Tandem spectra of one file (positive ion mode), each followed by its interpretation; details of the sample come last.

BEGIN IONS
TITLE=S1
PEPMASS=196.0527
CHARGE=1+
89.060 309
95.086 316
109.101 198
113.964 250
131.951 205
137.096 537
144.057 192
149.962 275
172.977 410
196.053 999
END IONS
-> Small ions: 95.086 C7H11+. No confident formula. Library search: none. RT = 188 s

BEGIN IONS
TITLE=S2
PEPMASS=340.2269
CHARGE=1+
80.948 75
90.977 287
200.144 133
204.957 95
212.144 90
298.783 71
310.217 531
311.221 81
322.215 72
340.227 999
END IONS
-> Tentative composition C22H30NO2+. RT = 201 s

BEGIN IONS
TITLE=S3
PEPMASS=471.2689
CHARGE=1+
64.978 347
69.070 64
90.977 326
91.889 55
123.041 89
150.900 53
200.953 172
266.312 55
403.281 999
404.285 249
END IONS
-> Small ions: 69.070 C5H9+. No confident formula. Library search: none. RT = 405 s

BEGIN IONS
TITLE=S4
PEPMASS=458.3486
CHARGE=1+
57.070 173 C4H9+
71.086 310 C5H11+
85.101 182 C6H13+
89.060 748
119.086 309 C9H11+
121.065 433 C8H9O+
133.086 435
165.091 999 C10H13O2+
315.180 312 C16H27O6+
441.320 88 C25H45O6+ (NH3 lost)
END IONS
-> Tentatively CCCCCCCCCc1ccc(OCCOCCOCCOCCOCCO)cc1 or a related isomer (C25H44O6, [M+NH4]+). (p = 0.51). RT = 355 s.
Chance of each structure for C25H44O6 [M+NH4]+: 0.27 CCCCCCC(C)(C)c1ccc(OCCOCCOCCOCCOCCO)cc1; 0.25 CCCCCCCCCc1ccc(OCCOCCOCCOCCOCCO)cc1; 0.48 something else

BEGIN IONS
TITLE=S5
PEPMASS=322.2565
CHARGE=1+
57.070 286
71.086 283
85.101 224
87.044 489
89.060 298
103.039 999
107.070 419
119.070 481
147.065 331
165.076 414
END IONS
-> Small ions: 119.070 C5H11O3+, 107.070 C4H11O3+, 103.039 C4H7O3+, 89.060 C4H9O2+, 87.044 C4H7O2+, 85.101 C6H13+, 71.086 C5H11+, 57.070 C4H9+. Commonly read as 89.060 (polyethylene glycol unit), though other structures fit. No confident formula. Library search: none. RT = 327 s

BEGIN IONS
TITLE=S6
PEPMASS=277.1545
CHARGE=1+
80.948 83
157.049 138
163.123 32 C10H15N2+
205.134 28 C12H17N2O+ (C3H4O2 lost)
207.113 150 C11H15N2O2+ (C4H6O lost)
208.116 23
235.144 559 C13H19N2O2+ (C2H2O lost)
236.148 89
249.123 116 C13H17N2O3+ (C2H4 lost)
277.154 999 C15H21N2O3+ (precursor)
END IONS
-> Ion C15H21N2O3+, likely [M+H]+ of C15H20N2O3; structure open. (p = 0.74). RT = 217 s.
Chance of each structure for C15H20N2O3 [M+H]+: 0.11 ethyl 4-(4-acetylpiperazin-1-yl)benzoate, CCOC(=O)c1ccc(N2CCN(C(C)=O)CC2)cc1; 0.89 something else

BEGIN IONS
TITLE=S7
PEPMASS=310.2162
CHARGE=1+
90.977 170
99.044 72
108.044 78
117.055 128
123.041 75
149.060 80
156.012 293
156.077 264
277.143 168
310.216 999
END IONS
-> Small ions: 108.044 C6H6NO+, 99.044 C5H7O2+. No confident formula. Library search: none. RT = 210 s

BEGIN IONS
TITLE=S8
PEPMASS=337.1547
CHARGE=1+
80.948 58
91.889 50
182.097 88 C13H12N+
231.751 37
250.122 144 C17H16NO+ (C3H5NO2 lost)
278.209 200
294.112 545 C18H16NO3+ (C2H5N lost)
295.116 90
320.127 36
337.154 999 C20H21N2O3+ (precursor)
END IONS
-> Ion C20H21N2O3+, likely [M+H]+ of C20H20N2O3; structure open. (p = 0.73). RT = 226 s

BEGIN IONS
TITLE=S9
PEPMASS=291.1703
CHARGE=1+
70.065 164 C4H8N+
90.977 100
112.076 157 C6H10NO+
124.112 53 C8H14N+
203.118 50 C12H15N2O+ (C4H8O2 lost)
221.128 84 C12H17N2O2+ (C4H6O lost)
249.159 999 C14H21N2O2+ (C2H2O lost)
250.163 132
263.139 43 C14H19N2O3+ (C2H4 lost)
291.170 725 C16H23N2O3+ (precursor)
END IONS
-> Ion C16H23N2O3+, likely [M+H]+ of C16H22N2O3; structure open. (p = 0.81). RT = 240 s

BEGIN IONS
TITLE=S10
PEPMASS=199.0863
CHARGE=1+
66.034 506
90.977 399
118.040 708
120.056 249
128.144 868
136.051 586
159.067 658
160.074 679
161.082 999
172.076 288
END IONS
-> Neutral losses: HCN to 172.076. Small ions: 159.067 C8H7N4+, 66.034 C4H4N+. No confident formula. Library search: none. RT = 492 s

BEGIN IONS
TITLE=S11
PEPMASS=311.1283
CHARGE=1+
81.070 113 C6H9+
105.070 170 C8H9+
107.967 144
109.101 130 C8H13+
163.039 208 C9H7O3+
175.039 999 C10H7O3+
176.042 108
251.070 410 C16H11O3+ (C3H8O lost)
293.117 485 C19H17O3+ (H2O lost)
294.120 168
END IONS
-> Tentatively S,R-Warfarin alcohol, CC(O)CC(c1ccccc1)c1c(O)c2ccccc2oc1=O (C19H18O4, [M+H]+). Likely class: Coumarins and derivatives. (p = 0.68). RT = 260 s.
Chance of each structure for C19H18O4 [M+H]+: 0.68 S,R-Warfarin alcohol, CC(O)CC(c1ccccc1)c1c(O)c2ccccc2oc1=O; 0.32 something else

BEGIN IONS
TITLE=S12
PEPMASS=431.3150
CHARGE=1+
69.070 192 C5H9+
81.070 220 C6H9+
90.977 449
95.085 446 C7H11+
119.086 535 C9H11+
135.080 221 C9H11O+
137.060 999 C8H9O2+
158.964 352
163.075 385 C10H11O2+
226.951 270
END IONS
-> Tentative composition C27H43O4+. (p = 0.63). RT = 422 s

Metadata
Organism or sample type: Homo sapiens
Mass spectrometer: Q Exactive
Study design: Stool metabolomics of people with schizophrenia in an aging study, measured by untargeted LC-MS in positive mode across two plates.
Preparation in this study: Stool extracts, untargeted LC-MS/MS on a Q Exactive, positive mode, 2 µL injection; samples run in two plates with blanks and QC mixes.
Material: stool
Method: positive mode, Q Exactive
Clinical group: schizophrenia
Study: Schizophrenia and aging study
Repository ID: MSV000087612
